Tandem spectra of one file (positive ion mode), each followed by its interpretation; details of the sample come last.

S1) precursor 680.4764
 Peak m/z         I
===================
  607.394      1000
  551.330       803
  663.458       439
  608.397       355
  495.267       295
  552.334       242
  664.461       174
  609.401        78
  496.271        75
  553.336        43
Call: [M+NH4]+ of C42H63O4P, probably Tris(2,4-di-tert-butylphenyl)phosphate, CC(C)(C)c1ccc(OP(=O)(Oc2ccc(C(C)(C)C)cc2C(C)(C)C)Oc2ccc(C(C)(C)C)cc2C(C)(C)C)c(C(C)(C)C)c1. Likely class: Organic phosphoric acids and derivatives. Confidence 0.80. tR 720 s.
Ranked candidates for C42H63O4P [M+NH4]+: Tris(2,4-di-tert-butylphenyl)phosphate, CC(C)(C)c1ccc(OP(=O)(Oc2ccc(C(C)(C)C)cc2C(C)(C)C)Oc2ccc(C(C)(C)C)cc2C(C)(C)C)c(C(C)(C)C)c1: 80%; none of these: 20%
Annotated peaks: 663.458: C42H64O4P+ (loss of NH3); 607.394: C38H56O4P+ (loss of C4H11N); 551.330: C34H48O4P+; 495.267: C30H40O4P+

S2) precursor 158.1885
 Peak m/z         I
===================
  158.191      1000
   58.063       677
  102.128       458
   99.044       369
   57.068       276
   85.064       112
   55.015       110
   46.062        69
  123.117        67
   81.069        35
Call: Ion formula C10H24N+; adduct and structure open. tR 735 s.

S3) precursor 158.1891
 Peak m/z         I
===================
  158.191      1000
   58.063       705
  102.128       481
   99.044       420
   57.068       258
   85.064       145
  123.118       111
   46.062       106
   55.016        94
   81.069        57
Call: Ion formula C10H24N+; adduct and structure open. Some main peaks are unassigned, so the spectrum may be mixed. tR 740 s.

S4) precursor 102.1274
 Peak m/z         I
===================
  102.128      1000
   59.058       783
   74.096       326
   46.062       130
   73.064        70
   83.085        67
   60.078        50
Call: Ion formula C6H16N+; adduct and structure open. Possibly formed in the source. tR 744 s.

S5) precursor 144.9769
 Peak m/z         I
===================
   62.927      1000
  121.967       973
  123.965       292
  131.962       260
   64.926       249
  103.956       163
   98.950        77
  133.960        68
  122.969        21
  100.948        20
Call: Likely inorganic or metal-containing ion. Confidence 0.80. tR 753 s.

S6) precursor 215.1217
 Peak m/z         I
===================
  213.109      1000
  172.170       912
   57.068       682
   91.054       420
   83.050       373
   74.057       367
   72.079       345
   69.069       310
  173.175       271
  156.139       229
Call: Low-mass fragments fit 156.139 C9H18NO+, 69.069 C5H9+. tR 777 s.

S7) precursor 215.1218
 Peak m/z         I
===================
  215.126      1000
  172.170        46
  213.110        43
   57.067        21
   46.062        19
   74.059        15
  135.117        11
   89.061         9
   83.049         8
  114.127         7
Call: Low-mass fragments fit 135.117 C10H15+, 114.127 C7H16N+, 74.059 C3H8NO+. tR 780 s.

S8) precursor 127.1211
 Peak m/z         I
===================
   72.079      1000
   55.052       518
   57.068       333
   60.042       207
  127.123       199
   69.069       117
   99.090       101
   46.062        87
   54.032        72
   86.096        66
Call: Mass differences fit C2H4 to 99.090. Low-mass fragments fit 86.096 C5H12N+, 69.069 C5H9+. tR 782 s.

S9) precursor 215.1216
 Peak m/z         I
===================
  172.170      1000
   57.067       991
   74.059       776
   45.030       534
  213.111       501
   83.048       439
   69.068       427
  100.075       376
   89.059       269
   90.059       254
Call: Low-mass fragments fit 74.059 C3H8NO+. tR 787 s.

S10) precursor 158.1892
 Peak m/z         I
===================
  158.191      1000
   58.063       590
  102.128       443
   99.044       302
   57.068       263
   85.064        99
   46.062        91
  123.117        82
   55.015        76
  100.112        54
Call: Ion formula C10H24N+; adduct and structure open. tR 789 s.

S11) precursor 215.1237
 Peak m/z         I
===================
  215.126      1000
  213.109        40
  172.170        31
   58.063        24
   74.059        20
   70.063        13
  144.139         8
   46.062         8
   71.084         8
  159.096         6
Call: Unassigned. tR 794 s.

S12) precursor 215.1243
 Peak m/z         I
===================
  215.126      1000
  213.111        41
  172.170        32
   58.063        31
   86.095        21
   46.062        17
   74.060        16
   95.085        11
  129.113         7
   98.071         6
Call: Low-mass fragments fit 129.113 C5H13N4+. tR 797 s.

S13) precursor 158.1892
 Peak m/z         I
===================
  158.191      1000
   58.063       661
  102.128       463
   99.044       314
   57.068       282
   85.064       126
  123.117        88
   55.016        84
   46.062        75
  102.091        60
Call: Ion formula C10H24N+; adduct and structure open. tR 806 s.

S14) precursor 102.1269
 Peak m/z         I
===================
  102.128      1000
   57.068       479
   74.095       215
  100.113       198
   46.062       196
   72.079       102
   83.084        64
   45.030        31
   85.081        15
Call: Ion formula C6H16N+; adduct and structure open. This scan alone may not settle the call. tR 808 s.

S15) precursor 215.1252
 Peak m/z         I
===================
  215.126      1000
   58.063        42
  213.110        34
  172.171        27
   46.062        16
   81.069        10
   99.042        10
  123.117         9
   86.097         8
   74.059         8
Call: Low-mass fragments fit 86.097 C5H12N+. Possible markers: 86.097 (leucine or isoleucine immonium). tR 810 s.

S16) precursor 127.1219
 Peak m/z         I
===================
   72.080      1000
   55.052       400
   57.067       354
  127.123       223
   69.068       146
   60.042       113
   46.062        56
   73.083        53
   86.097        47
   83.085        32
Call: Ion formula probably C7H15N2+. This scan alone may not settle the call. tR 814 s.

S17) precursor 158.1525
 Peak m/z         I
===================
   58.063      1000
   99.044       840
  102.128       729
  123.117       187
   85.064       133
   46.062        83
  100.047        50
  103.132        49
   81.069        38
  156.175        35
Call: Ion formula probably C9H20NO+. This scan alone may not settle the call. tR 824 s.

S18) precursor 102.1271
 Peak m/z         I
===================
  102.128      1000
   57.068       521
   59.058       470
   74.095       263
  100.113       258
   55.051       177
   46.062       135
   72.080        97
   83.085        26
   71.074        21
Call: Ion formula C6H16N+; adduct and structure open. This scan alone may not settle the call. tR 826 s.

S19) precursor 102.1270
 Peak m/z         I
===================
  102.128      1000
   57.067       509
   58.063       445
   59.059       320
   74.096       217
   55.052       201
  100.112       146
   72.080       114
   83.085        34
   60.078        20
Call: Likely formula C6H15N ([M+H]+, ion C6H16N+). tR 834 s.

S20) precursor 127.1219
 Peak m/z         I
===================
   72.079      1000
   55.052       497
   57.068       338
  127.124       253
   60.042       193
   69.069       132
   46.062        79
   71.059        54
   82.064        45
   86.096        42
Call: Ion formula probably C7H15N2+. This scan alone may not settle the call. tR 839 s.

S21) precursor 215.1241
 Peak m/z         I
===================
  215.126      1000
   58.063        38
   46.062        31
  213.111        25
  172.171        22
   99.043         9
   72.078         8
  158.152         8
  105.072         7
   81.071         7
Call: Low-mass fragments fit 81.071 C6H9+. tR 844 s.

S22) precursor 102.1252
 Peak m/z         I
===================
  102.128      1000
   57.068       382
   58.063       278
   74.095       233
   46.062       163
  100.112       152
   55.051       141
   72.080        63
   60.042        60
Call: Mass differences fit C2H4 to 74.095, C2H7N to 57.068. Low-mass fragments fit 74.095 C4H12N+, 72.080 C4H10N+. tR 850 s.

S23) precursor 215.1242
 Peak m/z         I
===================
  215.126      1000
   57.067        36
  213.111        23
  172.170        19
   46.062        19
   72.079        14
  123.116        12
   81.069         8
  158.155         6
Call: Unknown. tR 867 s.

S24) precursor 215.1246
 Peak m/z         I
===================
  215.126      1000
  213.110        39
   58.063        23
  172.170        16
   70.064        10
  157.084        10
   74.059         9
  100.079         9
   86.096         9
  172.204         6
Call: Low-mass fragments fit 86.096 C5H12N+, 70.064 C4H8N+. Possible markers: 86.096 (leucine or isoleucine immonium), 70.064 (proline immonium). tR 870 s.

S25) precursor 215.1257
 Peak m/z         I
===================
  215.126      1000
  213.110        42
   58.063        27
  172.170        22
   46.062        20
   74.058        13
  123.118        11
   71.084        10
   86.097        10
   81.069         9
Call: Low-mass fragments fit 86.097 C5H12N+. Possible markers: 86.097 (leucine or isoleucine immonium). tR 873 s.

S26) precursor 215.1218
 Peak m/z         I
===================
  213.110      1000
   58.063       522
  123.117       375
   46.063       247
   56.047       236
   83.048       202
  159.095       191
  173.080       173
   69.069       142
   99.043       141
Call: Low-mass fragments fit 123.117 C9H15+, 69.069 C5H9+. tR 875 s.

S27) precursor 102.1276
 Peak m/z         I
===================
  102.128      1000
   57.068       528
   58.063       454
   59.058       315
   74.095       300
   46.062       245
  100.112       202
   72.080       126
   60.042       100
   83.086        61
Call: Ion formula C6H16N+; adduct and structure open. This scan alone may not settle the call. tR 886 s.

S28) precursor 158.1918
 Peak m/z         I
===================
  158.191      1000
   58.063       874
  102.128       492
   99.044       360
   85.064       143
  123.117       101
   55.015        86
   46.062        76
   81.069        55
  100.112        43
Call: Likely formula C10H23N ([M+H]+, ion C10H24N+). tR 889 s.

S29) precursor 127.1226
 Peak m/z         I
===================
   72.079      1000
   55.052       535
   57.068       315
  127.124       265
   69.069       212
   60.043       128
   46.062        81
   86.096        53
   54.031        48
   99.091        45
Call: Ion formula probably C7H15N2+. This scan alone may not settle the call. tR 892 s.

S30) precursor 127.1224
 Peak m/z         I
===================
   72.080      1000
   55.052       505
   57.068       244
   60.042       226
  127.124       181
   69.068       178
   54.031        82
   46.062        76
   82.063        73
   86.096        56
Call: Ion formula probably C7H15N2+. This scan alone may not settle the call. tR 904 s.

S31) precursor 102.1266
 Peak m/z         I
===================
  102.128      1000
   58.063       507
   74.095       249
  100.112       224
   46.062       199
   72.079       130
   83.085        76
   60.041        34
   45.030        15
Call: Ion formula probably C6H16N+. This scan alone may not settle the call. tR 909 s.

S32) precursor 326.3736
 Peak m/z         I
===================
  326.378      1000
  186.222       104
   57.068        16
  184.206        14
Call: Ion formula probably C22H48N+. This scan alone may not settle the call. Confidence 0.76. tR 912 s.
Ranked candidates for C22H48N [M]+: Didecyl-dimethylammonium, CCCCCCCCCC[N+](C)(C)CCCCCCCCCC: 40%; none of these: 60%
Annotated peaks: 326.378: C22H48N+ (precursor); 186.222: C12H28N+; 184.206: C12H26N+

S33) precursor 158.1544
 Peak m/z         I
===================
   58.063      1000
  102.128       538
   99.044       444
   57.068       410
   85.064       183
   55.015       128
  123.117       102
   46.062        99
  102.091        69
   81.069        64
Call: Ion formula probably C9H20NO+. This scan alone may not settle the call. Some main peaks are unassigned, so the spectrum may be mixed. tR 913 s.

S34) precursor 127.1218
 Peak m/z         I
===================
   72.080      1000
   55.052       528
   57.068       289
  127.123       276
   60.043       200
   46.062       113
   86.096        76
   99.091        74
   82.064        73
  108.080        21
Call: Ion formula probably C7H15N2+. This scan alone may not settle the call. tR 914 s.

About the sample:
Organism or sample type: Taonia atomaria
Acquired on: LCMS-qTOF
Preparation in this study: Algal surface extracted for 5 s in methanol; analysed by LC-qTOF mass spectrometry.
Run details: extract: methanol, 5 s surface dip; material: algal surface extract
Data set: Taonia atomaria EMPREINTES project
Accession: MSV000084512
